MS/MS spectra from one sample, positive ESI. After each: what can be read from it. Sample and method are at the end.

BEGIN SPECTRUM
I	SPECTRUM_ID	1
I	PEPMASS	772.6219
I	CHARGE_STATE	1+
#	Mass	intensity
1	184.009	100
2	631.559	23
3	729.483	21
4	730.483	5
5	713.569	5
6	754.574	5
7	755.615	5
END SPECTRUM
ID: Best ion formula, uncertain: C44H87NO7P+. A better scan would help confirm this. Much of the strong signal is not assigned to this ion. RT 3714 s.

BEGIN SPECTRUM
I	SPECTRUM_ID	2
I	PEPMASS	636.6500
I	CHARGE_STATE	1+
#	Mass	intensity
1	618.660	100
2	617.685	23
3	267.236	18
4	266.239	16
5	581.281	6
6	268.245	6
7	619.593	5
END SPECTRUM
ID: Reads as inorganic or metal-containing ion. Estimated probability 0.80. RT 3652 s.

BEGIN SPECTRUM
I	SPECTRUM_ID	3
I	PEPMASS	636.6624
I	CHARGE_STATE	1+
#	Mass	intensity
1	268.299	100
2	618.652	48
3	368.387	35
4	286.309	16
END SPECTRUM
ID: Mass differences fit H2O to 618.652. Tentatively N-[(2S,3R)-3-hydroxyoctadecan-2-yl]tetracosanamide, CCCCCCCCCCCCCCCCCCCCCCCC(=O)NC(C)C(O)CCCCCCCCCCCCCCC or a related isomer (C42H85NO2, [M+H]+). Estimated probability 0.53. RT 3763 s.
Possible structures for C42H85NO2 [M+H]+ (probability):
- 0.53 N-[(2S,3R)-3-hydroxyoctadecan-2-yl]tetracosanamide, CCCCCCCCCCCCCCCCCCCCCCCC(=O)NC(C)C(O)CCCCCCCCCCCCCCC
- 0.05 N-(1-hydroxyoctadecan-2-yl)tetracosanamide, CCCCCCCCCCCCCCCCCCCCCCCC(=O)NC(CO)CCCCCCCCCCCCCCCC
- 0.42 none of these

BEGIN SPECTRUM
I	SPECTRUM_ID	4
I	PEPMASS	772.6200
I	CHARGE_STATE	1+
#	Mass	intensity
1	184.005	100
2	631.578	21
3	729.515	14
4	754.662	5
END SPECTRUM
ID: Best ion formula, uncertain: C44H87NO7P+. A better scan would help confirm this. RT 3653 s.

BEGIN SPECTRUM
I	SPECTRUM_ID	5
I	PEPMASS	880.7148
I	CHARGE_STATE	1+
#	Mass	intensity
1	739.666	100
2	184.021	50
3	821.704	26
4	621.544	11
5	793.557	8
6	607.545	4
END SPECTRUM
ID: Ion formula C52H99NO7P+; adduct and structure open. A better scan would help confirm this. RT 3670 s.

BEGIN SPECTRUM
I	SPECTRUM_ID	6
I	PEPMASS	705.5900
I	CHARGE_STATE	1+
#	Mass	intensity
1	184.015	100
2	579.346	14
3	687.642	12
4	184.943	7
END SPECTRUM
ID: Best ion formula, uncertain: C39H82N2O6P+. A better scan would help confirm this. Estimated probability 0.73. RT 3760 s.

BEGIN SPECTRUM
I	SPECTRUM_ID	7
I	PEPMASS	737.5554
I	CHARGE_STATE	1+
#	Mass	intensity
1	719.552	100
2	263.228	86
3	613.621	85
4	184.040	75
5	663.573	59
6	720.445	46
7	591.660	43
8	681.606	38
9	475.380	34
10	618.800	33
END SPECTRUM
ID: Best ion formula, uncertain: C42H78N2O6P+. A better scan would help confirm this. RT 3783 s.

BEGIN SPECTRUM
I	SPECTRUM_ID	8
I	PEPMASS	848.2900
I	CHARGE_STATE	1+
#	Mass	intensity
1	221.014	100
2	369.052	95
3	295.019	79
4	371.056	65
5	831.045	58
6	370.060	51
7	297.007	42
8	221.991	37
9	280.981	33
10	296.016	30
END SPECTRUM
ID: Reads as siloxane background ion. A better scan would help confirm this. Estimated probability 0.93. RT 3630 s.

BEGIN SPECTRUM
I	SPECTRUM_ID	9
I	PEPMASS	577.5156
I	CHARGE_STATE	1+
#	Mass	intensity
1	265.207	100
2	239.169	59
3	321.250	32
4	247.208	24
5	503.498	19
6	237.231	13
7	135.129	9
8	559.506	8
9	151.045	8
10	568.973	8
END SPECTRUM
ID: Ion formula C37H69O4+; adduct and structure open. A better scan would help confirm this. Much of the strong signal is not assigned to this ion. RT 3792 s.

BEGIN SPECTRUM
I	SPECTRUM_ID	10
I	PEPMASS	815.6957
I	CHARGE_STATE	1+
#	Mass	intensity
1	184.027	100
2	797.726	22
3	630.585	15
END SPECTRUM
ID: Probably SM 42:1;O2, C47H95N2O6P, as [M+H]+. A better scan would help confirm this. Estimated probability 0.72. RT 3681 s.

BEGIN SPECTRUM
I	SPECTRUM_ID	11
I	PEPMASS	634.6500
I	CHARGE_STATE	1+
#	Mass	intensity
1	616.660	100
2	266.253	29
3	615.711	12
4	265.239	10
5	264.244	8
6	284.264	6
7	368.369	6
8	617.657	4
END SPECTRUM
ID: Reads as inorganic or metal-containing ion. A better scan would help confirm this. Estimated probability 0.78. RT 3658 s.

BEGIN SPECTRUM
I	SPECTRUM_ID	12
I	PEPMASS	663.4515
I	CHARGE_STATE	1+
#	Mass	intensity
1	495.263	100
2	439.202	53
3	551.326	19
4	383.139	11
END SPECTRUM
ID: Likely Tris(2,4-di-tert-butylphenyl)phosphate, CC(C)(C)c1ccc(OP(=O)(Oc2ccc(C(C)(C)C)cc2C(C)(C)C)Oc2ccc(C(C)(C)C)cc2C(C)(C)C)c(C(C)(C)C)c1 or a close isomer (C42H63O4P, [M+H]+). Class: Organic phosphoric acids and derivatives. Estimated probability 0.83. RT 3643 s.
Possible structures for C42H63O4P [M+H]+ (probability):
- 0.43 Tris(2,4-di-tert-butylphenyl)phosphate, CC(C)(C)c1ccc(OP(=O)(Oc2ccc(C(C)(C)C)cc2C(C)(C)C)Oc2ccc(C(C)(C)C)cc2C(C)(C)C)c(C(C)(C)C)c1
- 0.03 tris(3,5-ditert-butylphenyl) phosphate, CC(C)(C)c1cc(OP(=O)(Oc2cc(C(C)(C)C)cc(C(C)(C)C)c2)Oc2cc(C(C)(C)C)cc(C(C)(C)C)c2)cc(C(C)(C)C)c1
- 0.54 none of these

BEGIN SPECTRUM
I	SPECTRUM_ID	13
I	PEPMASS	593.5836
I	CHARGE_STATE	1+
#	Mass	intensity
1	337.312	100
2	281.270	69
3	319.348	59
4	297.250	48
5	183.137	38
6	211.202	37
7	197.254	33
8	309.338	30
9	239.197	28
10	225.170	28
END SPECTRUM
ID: No confident formula. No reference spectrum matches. RT 3755 s.

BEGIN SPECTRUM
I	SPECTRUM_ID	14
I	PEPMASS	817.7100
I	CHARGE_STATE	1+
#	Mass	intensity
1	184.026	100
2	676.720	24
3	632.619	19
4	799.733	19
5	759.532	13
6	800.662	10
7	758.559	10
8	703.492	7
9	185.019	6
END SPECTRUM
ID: Ion formula C47H98N2O6P+; adduct and structure open. A better scan would help confirm this. RT 3799 s.

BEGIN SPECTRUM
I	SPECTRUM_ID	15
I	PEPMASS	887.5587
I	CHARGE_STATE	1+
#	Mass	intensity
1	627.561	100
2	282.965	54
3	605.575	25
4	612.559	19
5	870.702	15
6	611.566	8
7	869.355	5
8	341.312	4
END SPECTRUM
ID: Tentatively the lipid PI 38:4 (C47H83O13P, [M+H]+). A better scan would help confirm this. Estimated probability 0.68. RT 3752 s.

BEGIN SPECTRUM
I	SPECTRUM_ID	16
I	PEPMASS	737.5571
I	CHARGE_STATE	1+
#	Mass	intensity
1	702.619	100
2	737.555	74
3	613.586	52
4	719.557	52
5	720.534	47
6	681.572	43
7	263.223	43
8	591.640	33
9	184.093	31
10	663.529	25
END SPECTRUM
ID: Mass differences fit NH3 to 720.534. Best ion formula, uncertain: C42H78N2O6P+. A better scan would help confirm this. RT 3637 s.

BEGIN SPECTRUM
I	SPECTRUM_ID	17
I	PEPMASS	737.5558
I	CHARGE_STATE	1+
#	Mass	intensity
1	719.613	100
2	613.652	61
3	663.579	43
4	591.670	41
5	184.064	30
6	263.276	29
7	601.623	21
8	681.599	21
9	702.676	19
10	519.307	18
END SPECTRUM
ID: Best ion formula, uncertain: C42H78N2O6P+. A better scan would help confirm this. Much of the strong signal is not assigned to this ion. RT 3721 s.

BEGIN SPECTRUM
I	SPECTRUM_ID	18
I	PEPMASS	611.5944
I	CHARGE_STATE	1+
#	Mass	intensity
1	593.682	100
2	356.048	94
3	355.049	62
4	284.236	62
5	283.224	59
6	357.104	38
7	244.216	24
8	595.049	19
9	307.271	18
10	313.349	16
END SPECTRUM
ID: Best ion formula, uncertain: C39H79O4+. A better scan would help confirm this. Much of the strong signal is not assigned to this ion. RT 3757 s.

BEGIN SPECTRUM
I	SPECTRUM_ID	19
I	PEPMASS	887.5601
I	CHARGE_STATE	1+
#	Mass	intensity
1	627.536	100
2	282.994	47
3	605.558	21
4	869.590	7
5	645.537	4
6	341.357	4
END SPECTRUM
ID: Best ion formula, uncertain: C47H84O13P+. RT 3617 s.

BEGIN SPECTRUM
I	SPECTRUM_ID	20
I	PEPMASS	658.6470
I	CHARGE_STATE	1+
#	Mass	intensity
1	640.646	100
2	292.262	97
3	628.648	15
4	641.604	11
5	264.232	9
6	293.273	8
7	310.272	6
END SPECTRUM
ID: Best ion formula, uncertain: C44H84NO2+. RT 3620 s.

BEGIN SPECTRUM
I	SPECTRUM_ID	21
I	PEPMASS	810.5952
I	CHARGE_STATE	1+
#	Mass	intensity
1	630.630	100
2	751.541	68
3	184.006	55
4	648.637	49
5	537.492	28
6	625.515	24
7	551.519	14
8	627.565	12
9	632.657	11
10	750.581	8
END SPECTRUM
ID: Tentatively the lipid PC 38:4 (C46H84NO8P, [M+H]+). A better scan would help confirm this. Estimated probability 0.59. RT 3678 s.

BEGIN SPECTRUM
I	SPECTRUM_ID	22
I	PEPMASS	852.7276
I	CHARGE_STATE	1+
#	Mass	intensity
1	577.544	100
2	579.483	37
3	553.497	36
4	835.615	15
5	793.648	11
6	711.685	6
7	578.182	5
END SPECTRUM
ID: Best ion formula, uncertain: C51H98NO8+. A better scan would help confirm this. RT 3708 s.

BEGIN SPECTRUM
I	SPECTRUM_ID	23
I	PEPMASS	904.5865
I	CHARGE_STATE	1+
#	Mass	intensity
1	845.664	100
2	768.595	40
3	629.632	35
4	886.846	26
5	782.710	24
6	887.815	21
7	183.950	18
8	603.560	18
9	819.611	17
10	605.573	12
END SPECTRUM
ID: Best ion formula, uncertain: C47H87NO13P+. RT 3772 s.

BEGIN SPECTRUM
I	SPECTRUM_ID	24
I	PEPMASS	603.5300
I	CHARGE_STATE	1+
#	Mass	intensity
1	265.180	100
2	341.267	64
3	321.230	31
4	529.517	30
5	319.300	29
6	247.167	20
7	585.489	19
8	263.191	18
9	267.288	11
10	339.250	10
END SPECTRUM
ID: Ion formula C39H71O4+; adduct and structure open. A better scan would help confirm this. RT 3734 s.

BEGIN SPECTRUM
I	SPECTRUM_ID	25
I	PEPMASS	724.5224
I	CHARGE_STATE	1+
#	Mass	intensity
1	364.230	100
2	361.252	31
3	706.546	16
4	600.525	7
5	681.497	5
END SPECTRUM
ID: Best ion formula, uncertain: C41H75NO7P+. A better scan would help confirm this. Estimated probability 0.59. RT 3692 s.

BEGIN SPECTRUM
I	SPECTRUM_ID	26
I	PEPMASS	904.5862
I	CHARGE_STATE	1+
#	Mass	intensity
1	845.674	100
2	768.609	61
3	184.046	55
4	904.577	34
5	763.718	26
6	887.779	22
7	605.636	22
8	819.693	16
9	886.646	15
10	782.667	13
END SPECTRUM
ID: Best ion formula, uncertain: C47H87NO13P+. Much of the strong signal is not assigned to this ion. RT 3696 s.

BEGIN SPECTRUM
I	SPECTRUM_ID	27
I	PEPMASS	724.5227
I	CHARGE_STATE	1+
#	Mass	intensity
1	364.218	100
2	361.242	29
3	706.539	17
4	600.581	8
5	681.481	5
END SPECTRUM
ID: Ion formula C41H75NO7P+; adduct and structure open. Class: Glycerophospholipids. A better scan would help confirm this. Estimated probability 0.98. RT 3796 s.

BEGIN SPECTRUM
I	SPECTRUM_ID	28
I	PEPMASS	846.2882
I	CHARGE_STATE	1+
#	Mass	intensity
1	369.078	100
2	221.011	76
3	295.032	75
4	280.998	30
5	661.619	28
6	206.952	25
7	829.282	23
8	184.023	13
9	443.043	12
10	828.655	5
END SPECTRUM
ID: Reads as siloxane background ion. A better scan would help confirm this. Estimated probability 0.93. RT 3629 s.

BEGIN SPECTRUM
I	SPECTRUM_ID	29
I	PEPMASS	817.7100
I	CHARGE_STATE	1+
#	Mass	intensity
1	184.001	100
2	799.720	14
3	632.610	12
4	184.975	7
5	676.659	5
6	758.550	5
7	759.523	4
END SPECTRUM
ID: Best ion formula, uncertain: C47H98N2O6P+. A better scan would help confirm this. RT 3730 s.

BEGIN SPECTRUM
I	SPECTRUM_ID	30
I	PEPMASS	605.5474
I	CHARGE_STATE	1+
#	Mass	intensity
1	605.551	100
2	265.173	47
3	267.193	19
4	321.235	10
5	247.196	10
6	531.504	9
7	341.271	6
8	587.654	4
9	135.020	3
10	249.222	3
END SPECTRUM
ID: Best ion formula, uncertain: C39H73O4+. A better scan would help confirm this. RT 3743 s.

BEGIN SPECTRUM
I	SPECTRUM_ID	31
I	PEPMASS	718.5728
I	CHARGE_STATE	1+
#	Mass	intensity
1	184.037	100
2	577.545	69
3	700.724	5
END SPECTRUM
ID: Ranked ion formulas (unconfirmed): C40H81NO7P+ (82% of fragment height). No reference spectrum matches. RT 3788 s.

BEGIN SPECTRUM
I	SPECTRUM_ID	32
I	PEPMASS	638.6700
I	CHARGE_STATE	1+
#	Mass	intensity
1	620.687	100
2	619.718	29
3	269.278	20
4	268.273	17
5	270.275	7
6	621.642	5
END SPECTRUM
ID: Reads as inorganic or metal-containing ion. A better scan would help confirm this. Estimated probability 0.71. RT 3780 s.

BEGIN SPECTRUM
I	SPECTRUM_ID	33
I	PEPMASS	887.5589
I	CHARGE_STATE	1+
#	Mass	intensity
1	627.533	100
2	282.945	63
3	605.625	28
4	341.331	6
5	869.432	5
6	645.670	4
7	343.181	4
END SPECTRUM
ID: Probably PI 38:4, C47H83O13P, as [M+H]+. Estimated probability 0.72. RT 3689 s.

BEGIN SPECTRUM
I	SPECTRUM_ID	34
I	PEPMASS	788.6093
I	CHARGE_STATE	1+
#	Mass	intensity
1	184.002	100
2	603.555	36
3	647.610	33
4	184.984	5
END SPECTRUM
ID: Best ion formula, uncertain: C44H87NO8P+. A better scan would help confirm this. RT 3658 s.

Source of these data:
Organism: Homo sapiens
MS platform: LTQ Orbitrap Velos
Preparation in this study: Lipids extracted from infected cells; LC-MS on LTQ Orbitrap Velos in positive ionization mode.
This injection: time: 0 h post-infection; material: cells; method: lipidomics, positive ionization, LTQ Orbitrap Velos; dose: MOI 5; strain: 2B4; treatment: icSARS-CoV infection
Study: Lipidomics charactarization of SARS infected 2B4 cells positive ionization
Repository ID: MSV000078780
